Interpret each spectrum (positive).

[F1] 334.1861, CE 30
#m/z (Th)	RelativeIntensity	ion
89.0603	547	C4H9O2+
97.0655	999	C6H9O+
101.0602	482	C5H9O2+
109.0654	598	C7H9O+
109.9140	345
113.0599	566	C6H9O2+
115.0762	473	C6H11O2+
123.0807	377	C8H11O+
131.0709	449	C6H11O3+
137.0961	466	C9H13O+
149.0236	706	C8H5O3+
232.9244	741
Best ion formula, uncertain: C15H28NO7+. The call may need more than this one scan. It comes off at 37.1 min.

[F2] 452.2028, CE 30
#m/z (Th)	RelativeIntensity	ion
57.0343	327	C3H5O+
75.0407	76
75.0448	604	C3H7O2+
89.0603	92	C4H9O2+
93.0555	999	C3H9O3+
97.0657	71	C6H9O+
99.0446	85	C5H7O2+
106.0659	112	C7H8N+
132.0448	307	C8H6NO+
150.0553	160	C8H8NO2+
269.0927	204
325.1179	95
343.1302	189	C18H19N2O5+
417.1645	128
C21H30N3O8+; most likely C21H26N2O8 as [M+NH4]+. No structure assigned. Likely class: Benzene and substituted derivatives. A better scan would help confirm this. It comes off at 37.2 min.
Structure candidates for C21H26N2O8 [M+NH4]+, most likely first: 17% O=C(Nc1ccc(Cc2ccc(NC(=O)OCC(O)CO)cc2)cc1)OCC(O)CO (in silico); 5% O=C(Nc1ccc(Cc2ccc(NC(=O)OC(CO)CO)cc2)cc1)OC(CO)CO; 78% other

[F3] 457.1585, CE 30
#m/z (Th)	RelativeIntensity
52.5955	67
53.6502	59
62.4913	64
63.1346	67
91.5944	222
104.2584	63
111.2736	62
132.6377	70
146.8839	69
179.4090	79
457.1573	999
Best ion formula, uncertain: C21H26N2NaO8+. Another ion of the same compound would help confirm this. It comes off at 37.0 min.

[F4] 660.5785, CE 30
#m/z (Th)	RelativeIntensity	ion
57.0705	415	C4H9+
69.0705	206	C5H9+
71.0864	350	C5H11+
75.0447	308	C3H7O2+
81.0706	266	C6H9+
83.0858	257	C6H11+
95.0865	526	C7H11+
109.1015	300	C8H13+
239.2385	308	C16H31O+
306.0099	210
313.2732	999
339.2890	373
454.6562	259
551.5052	244	C35H67O4+
C38H78NO7+; most likely C38H74O7 as [M+NH4]+. No structure assigned. Likely class: Glycerolipids. It comes off at 37.2 min.
Structure candidates for C38H74O7 [M+NH4]+, most likely first: 9% CCCCCCCCCCCCCCCC(=O)OCC(O)COCC(O)COC(=O)CCCCCCCCCCCCCCC (in silico); 8% CC(C)CCCCCCCCCCCCC(=O)OCC(O)COCC(O)COC(=O)CCCCCCCCCCCCC(C)C; 3% CCCCCCCCCCCCCCCC(=O)OCC(CO)OC(CO)COC(=O)CCCCCCCCCCCCCCC; 80% other

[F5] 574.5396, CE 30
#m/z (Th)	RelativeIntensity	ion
57.0712	45
67.0550	43	C5H7+
71.0866	45	C5H11+
81.0705	51	C6H9+
221.2345	42
255.2323	145	C16H31O2+
283.2634	999	C18H35O2+
284.2666	190
311.7554	46
C34H72NO5+; most likely C34H68O5 as [M+NH4]+. No structure assigned. It comes off at 37.3 min.
Structure candidates for C34H68O5 [M+NH4]+, most likely first: 22% 2-[2-(2-tetradecoxyethoxy)ethoxy]ethyl tetradecanoate, CCCCCCCCCCCCCCOCCOCCOCCOC(=O)CCCCCCCCCCCCC; 13% 2-[2-(2-dodecoxyethoxy)ethoxy]ethyl hexadecanoate, CCCCCCCCCCCCCCCC(=O)OCCOCCOCCOCCCCCCCCCCCC; 9% CCCCCCCCCCCCCCCCCCCCCCCCCCCC(=O)OCCOCCOCCO (in silico); 56% other

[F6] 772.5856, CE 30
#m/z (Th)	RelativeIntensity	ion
67.0552	243	C5H7+
69.0708	253	C5H9+
81.0707	304	C6H9+
83.0862	420	C6H11+
95.0864	296	C7H11+
97.1016	291	C7H13+
109.1016	244	C8H13+
121.1024	269	C9H13+
135.1179	237	C10H15+
184.0746	236	C5H15NO4P+
490.3282	262
631.5634	999
632.5667	602
748.6639	224
Composition C43H83NO8P+; not identified further. Likely class: Glycerophospholipids. It comes off at 37.3 min.

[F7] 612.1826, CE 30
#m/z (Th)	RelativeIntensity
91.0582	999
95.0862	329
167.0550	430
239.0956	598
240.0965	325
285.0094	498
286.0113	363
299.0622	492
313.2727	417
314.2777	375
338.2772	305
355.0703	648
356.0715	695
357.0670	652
No annotation. The spectrum may be mixed. It comes off at 37.3 min.

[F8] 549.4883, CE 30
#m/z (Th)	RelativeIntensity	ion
57.0706	436	C4H9+
71.0864	692	C5H11+
83.0864	707	C6H11+
95.0858	675	C7H11+
109.1013	495	C8H13+
111.0807	706	C7H11O+
121.1012	829	C9H13+
123.1169	489	C9H15+
167.0556	622
207.9282	498
208.2060	999
239.0947	882
484.5471	581
528.8732	583
Best ion formula, uncertain: C35H65O4+. The call may need more than this one scan. It comes off at 37.1 min.

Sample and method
Species named by the depositors: Reticulitermes speratus
Instrument: Q Exactive
Sample metadata: isolate: KF_MT552; tissue: King food; organism: Reticulitermes speratus
